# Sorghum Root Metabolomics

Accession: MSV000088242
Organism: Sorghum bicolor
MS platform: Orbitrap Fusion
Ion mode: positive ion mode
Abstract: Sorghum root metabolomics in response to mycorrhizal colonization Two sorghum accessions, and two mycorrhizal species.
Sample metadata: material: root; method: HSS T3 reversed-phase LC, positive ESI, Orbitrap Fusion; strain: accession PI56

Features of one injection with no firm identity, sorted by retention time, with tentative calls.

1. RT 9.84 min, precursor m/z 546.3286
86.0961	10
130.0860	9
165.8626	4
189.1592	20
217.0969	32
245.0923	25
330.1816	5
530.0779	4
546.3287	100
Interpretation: By mass alone: 130.0860 C6H12NO2+, 86.0961 C5H12N+. Often a marker: 86.0961 (leucine or isoleucine immonium); isomers are possible.

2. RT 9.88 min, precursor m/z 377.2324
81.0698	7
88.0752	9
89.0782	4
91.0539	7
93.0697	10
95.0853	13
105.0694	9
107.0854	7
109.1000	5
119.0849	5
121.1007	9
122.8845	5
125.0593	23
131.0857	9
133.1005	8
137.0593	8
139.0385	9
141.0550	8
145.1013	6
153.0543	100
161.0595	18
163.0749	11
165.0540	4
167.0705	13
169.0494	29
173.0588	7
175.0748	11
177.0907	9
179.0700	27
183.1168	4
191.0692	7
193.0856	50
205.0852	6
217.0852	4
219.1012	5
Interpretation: Fragments: 193.0856 C11H13O3+, 179.0700 C10H11O3+, 169.0494 C8H9O4+, 153.0543 C8H9O3+. C22H33O5+; most likely C22H32O5 as [M+H]+. No structure assigned.

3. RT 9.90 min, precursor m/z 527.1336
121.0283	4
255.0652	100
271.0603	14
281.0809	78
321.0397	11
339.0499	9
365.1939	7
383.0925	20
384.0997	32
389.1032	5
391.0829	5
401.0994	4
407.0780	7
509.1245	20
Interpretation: Peaks explained: 255.0652 C15H11O4+, 121.0283 C7H5O2+. C30H23O9+; most likely C30H22O9 as [M+H]+. No structure assigned.
